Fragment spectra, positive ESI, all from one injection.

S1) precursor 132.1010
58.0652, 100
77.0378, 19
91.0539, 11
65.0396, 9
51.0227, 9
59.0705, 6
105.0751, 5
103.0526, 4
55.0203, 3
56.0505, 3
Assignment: Ion formula C6H14NO2+; adduct and structure open. A better scan would help confirm this. tR 251 s.
Assigned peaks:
  51.0227 C4H3+ loss of C2H11NO2
  58.0652 C3H8N+ loss of C3H6O2
  65.0396 C5H5+ loss of CH9NO2
Ranked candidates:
  Alanine betaine, CC(C(=O)[O-])[N+](C)(C)C as [M+H]+ (0.26)
  (2-methoxy-2-oxoethyl)-trimethylazanium, COC(=O)C[N+](C)(C)C as [M]+ (0.05)
  Beta-alanine betaine, C[N+](C)(C)CCC(=O)[O-] as [M+H]+ (0.04)
  (3-hydroxy-2-oxopropyl)-trimethylazanium, C[N+](C)(C)CC(=O)CO as [M]+ (0.03)
  something else (0.62)

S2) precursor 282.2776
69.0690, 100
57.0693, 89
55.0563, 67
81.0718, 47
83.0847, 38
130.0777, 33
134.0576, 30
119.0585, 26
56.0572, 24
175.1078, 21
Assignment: Ion formula C18H36NO+; adduct and structure open. Much of the strong signal is not assigned to this ion. tR 252 s.

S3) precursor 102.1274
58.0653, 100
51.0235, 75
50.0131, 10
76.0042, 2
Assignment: Likely Triethylamine, CCN(CC)CC (C6H15N, [M+H]+). tR 253 s.
Assigned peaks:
  58.0653 C3H8N+ loss of C3H8
Ranked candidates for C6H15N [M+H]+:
  Triethylamine, CCN(CC)CC (0.76)
  something else (0.24)

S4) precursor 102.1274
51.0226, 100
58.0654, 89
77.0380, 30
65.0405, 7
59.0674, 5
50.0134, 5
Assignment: Ion C6H16N+, likely [M+H]+ of C6H15N; structure open. tR 256 s.

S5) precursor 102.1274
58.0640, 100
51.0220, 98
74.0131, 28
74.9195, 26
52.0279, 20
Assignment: Ion C6H16N+, likely [M+H]+ of C6H15N; structure open. tR 257 s.

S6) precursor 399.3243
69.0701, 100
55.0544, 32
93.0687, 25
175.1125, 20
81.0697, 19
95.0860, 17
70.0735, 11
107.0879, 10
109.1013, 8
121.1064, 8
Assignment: Best ion formula, uncertain: C27H43O2+. tR 258 s.
Assigned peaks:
  55.0544 C4H7+
  69.0701 C5H9+
  81.0697 C6H9+
  93.0687 C7H9+
  95.0860 C7H11+
  109.1013 C8H13+
  175.1125 C12H15O+
Ranked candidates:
  CC(=CCCC(C)C)C1CCC2C3CC(=O)C4CC(=O)CCC4(C)C3CCC12C as [M+H]+ (0.11)
  CC(C)CC=CC(C)C1CCC2C3=CC(O)C4(O)CC(O)CCC4(C)C3CCC21C as [M+H-H2O]+ (0.05)
  CC(C)CC=CC(C)C1CCC2C3CC(=O)C4CC(=O)CCC4(C)C3CCC12C as [M+H]+ (0.04)
  something else (0.80)

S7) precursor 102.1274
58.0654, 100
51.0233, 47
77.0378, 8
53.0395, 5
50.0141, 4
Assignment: Likely Triethylamine, CCN(CC)CC (C6H15N, [M+H]+). Likely class: Organonitrogen compounds. tR 259 s.
Assigned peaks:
  58.0654 C3H8N+ loss of C3H8
Ranked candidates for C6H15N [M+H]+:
  Triethylamine, CCN(CC)CC (0.76)
  something else (0.24)

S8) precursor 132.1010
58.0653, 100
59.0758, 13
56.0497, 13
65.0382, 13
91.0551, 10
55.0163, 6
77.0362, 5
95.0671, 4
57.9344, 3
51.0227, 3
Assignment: Ion C6H14NO2+, likely [M+H]+ of C6H13NO2; structure open. tR 260 s.
Assigned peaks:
  55.0163 C3H3O+ loss of C3H11NO
  56.0497 C3H6N+ loss of C3H8O2
  58.0653 C3H8N+ loss of C3H6O2
  65.0382 C5H5+ loss of CH9NO2
Ranked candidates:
  Alanine betaine, CC(C(=O)[O-])[N+](C)(C)C as [M+H]+ (0.32)
  (2-methoxy-2-oxoethyl)-trimethylazanium, COC(=O)C[N+](C)(C)C as [M]+ (0.07)
  Beta-alanine betaine, C[N+](C)(C)CCC(=O)[O-] as [M+H]+ (0.04)
  (3-hydroxy-2-oxopropyl)-trimethylazanium, C[N+](C)(C)CC(=O)CO as [M]+ (0.04)
  something else (0.53)

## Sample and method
Study organism: Marine sponges, algae and tunicates
Study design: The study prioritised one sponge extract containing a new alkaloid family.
Extract: n-BuOH partition of EtOH extract
Method: UPLC-QTOF MS/MS, Agilent 6545
Material: marine sponge n-BuOH extract
Project: Marine Specimens Lab
